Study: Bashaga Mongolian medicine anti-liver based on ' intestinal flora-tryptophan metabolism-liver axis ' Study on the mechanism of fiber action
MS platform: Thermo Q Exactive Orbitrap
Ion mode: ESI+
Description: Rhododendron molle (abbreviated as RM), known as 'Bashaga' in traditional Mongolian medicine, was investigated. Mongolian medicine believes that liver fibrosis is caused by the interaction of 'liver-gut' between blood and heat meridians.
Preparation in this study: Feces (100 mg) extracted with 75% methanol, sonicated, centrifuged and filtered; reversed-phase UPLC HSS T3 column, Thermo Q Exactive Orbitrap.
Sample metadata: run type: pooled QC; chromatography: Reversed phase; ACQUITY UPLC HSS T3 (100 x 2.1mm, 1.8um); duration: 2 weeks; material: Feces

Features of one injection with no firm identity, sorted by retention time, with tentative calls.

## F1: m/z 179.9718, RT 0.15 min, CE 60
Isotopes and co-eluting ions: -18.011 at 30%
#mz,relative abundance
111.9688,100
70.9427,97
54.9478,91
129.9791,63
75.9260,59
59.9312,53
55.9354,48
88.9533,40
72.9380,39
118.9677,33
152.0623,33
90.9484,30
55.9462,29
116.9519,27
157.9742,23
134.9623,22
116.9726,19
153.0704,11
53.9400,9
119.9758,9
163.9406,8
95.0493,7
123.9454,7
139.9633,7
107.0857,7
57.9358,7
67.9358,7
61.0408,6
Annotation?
Likely inorganic or metal-containing ion.

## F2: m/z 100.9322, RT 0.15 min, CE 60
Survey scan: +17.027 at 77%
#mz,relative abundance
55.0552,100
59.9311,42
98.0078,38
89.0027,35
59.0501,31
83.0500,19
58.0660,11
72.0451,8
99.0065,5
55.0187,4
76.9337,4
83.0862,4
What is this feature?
Formula: undetermined. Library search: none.

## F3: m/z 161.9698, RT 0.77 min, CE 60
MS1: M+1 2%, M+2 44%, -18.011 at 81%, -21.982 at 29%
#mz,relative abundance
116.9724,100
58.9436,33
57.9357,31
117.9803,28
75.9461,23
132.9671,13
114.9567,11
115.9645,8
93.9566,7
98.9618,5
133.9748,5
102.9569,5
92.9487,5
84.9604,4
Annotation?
Likely inorganic or metal-containing ion.

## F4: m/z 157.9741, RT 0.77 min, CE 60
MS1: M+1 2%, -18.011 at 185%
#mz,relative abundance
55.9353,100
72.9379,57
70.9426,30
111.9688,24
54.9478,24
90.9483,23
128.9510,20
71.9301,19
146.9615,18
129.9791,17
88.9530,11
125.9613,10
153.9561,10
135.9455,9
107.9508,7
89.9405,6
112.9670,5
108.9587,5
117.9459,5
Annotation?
Likely inorganic or metal-containing ion.

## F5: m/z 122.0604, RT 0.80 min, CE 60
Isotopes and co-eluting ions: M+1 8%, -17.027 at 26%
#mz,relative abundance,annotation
62.9300,100,
95.0497,79,C6H7O+ (loss of HCN)
105.0341,63,C7H5O+ (loss of NH3)
79.0551,46,C6H7+ (loss of HNCO)
122.0605,30,precursor
53.0395,14,C4H5+ (loss of C3H3NO)
67.0551,10,C5H7+ (loss of C2HNO)
55.9353,6,
80.0502,6,C5H6N+ (loss of C2H2O)
77.0393,5,C6H5+ (loss of CH3NO)
63.9283,5,
61.9287,5,
80.9309,5,
81.0705,5,
Identity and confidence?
Composition C7H8NO+; not identified further.

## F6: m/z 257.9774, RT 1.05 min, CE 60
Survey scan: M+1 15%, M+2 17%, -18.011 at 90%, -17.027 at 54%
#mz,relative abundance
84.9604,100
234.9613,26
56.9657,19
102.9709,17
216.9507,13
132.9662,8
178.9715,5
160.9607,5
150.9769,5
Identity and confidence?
Likely inorganic or metal-containing ion.

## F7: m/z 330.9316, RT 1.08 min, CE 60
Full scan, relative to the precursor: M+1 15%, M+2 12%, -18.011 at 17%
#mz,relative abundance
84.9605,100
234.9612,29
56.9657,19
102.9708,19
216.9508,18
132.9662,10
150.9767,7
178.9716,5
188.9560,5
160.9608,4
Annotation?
Likely inorganic or metal-containing ion.

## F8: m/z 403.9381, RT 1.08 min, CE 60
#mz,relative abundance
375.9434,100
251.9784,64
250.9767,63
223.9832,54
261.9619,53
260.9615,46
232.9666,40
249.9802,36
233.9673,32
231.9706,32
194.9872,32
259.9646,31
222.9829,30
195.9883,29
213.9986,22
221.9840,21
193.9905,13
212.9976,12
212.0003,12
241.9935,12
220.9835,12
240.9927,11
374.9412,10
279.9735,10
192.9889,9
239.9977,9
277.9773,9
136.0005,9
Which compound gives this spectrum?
Likely inorganic or metal-containing ion.
